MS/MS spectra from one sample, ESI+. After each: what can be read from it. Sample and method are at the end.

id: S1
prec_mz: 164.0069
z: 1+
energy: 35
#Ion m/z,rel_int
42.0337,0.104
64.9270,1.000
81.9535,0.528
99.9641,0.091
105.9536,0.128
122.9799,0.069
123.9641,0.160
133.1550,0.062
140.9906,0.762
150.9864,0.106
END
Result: Reads as inorganic or metal-containing ion. Estimated probability 0.80. RT 487 s.

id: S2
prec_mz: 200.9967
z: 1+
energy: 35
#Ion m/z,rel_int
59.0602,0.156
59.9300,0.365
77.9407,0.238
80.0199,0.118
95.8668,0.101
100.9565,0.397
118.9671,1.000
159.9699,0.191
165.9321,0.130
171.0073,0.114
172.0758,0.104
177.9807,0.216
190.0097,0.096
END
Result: Reads as inorganic or metal-containing ion. Estimated probability 0.80. RT 485 s.

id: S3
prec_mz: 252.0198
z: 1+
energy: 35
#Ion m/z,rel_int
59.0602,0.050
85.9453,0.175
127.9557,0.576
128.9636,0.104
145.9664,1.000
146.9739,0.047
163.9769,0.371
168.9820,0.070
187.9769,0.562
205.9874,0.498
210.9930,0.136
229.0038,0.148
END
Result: Reads as inorganic or metal-containing ion. Estimated probability 0.80. RT 485 s.

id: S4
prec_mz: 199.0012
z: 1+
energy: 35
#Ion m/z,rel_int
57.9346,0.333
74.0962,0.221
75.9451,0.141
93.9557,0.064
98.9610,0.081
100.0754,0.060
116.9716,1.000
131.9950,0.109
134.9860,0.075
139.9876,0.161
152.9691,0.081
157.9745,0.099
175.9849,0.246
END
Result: Reads as inorganic or metal-containing ion. Estimated probability 0.80. RT 484 s.

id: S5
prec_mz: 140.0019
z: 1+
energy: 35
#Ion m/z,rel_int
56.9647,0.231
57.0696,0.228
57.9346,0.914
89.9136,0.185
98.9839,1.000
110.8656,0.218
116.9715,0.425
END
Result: Reads as inorganic or metal-containing ion. Estimated probability 0.80. RT 486 s.

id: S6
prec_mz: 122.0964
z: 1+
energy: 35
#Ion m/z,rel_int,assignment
53.0384,0.090,C4H5+ (loss of C4H7N)
56.0493,0.071,C3H6N+ (loss of C5H6)
57.0334,0.052,
79.0539,0.197,C6H7+ (loss of C2H5N)
107.0726,0.050,C7H9N+•
122.0960,1.000,precursor
END
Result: Ion C8H12N+, likely [M+H]+ of C8H11N; structure open. Estimated probability 0.89. RT 487 s.
Chance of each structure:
2,4,6-Trimethylpyridine, Cc1cc(C)nc(C)c1 as [M+H]+: 23%
2,3,6-trimethylpyridine, Cc1ccc(C)c(C)n1 as [M+H]+: 8%
1,2,5-trimethylpyridin-1-ium, Cc1ccc(C)[n+](C)c1 as [M]+: 3%
none of these: 66%

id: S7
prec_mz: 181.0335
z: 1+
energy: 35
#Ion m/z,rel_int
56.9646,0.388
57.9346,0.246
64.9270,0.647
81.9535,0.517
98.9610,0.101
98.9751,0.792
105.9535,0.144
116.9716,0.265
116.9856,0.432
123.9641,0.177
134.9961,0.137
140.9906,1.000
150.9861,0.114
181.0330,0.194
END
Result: Reads as inorganic or metal-containing ion. Estimated probability 0.80. RT 486 s.

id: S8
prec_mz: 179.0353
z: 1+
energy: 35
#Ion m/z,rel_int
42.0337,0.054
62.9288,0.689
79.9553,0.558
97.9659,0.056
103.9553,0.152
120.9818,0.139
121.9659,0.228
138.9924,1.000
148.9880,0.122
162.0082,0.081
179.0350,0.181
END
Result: Reads as inorganic or metal-containing ion. A better scan would help confirm this. Estimated probability 0.78. RT 486 s.

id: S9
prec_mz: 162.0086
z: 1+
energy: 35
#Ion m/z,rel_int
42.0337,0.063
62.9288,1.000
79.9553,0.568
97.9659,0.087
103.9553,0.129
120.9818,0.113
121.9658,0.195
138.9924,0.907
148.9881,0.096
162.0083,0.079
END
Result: Reads as inorganic or metal-containing ion. Estimated probability 0.80. RT 486 s.

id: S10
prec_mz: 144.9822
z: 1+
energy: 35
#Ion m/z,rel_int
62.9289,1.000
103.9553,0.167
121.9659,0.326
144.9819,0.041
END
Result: Reads as inorganic or metal-containing ion. Estimated probability 0.80. RT 487 s.

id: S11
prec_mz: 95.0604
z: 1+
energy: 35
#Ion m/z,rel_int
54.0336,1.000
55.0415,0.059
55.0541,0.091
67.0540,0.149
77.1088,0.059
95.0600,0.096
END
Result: Fragments with one fitting formula: 67.0540 C5H7+, 54.0336 C3H4N+. RT 485 s.

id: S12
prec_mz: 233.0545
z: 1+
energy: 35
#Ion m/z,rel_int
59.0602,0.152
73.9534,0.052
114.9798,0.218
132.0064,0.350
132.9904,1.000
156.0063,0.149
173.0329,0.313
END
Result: Neutral losses: C2H4O2 to 173.0329. Fragments with one fitting formula: 59.0602 C2H7N2+. RT 486 s.

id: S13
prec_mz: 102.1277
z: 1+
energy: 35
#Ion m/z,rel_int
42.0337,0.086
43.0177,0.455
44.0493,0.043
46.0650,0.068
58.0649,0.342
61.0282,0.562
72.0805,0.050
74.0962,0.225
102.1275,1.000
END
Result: The ion is C6H16N+. RT 483 s.

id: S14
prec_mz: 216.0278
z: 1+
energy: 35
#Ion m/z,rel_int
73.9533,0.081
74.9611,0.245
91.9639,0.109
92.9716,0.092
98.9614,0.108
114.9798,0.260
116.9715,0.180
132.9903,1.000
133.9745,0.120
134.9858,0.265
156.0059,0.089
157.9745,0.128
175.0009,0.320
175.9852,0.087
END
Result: Reads as inorganic or metal-containing ion. Estimated probability 0.80. RT 483 s.

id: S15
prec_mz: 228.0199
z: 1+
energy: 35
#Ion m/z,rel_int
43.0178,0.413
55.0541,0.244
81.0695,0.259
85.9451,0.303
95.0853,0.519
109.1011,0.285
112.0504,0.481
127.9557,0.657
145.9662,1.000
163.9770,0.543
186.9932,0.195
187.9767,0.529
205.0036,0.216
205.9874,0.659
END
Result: Reads as inorganic or metal-containing ion. A better scan would help confirm this. Estimated probability 0.78. RT 485 s.

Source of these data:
Organism: Homo sapiens
Mass spectrometer: Thermo Orbitrap Fusion Lumos Tribrid
Sample: material: CAR-T cells; health: leukemia, short-term responder to CD19 CAR T therapy; method: HILIC positive mode; treatment: untreated control; outcome: Short term responders
Study: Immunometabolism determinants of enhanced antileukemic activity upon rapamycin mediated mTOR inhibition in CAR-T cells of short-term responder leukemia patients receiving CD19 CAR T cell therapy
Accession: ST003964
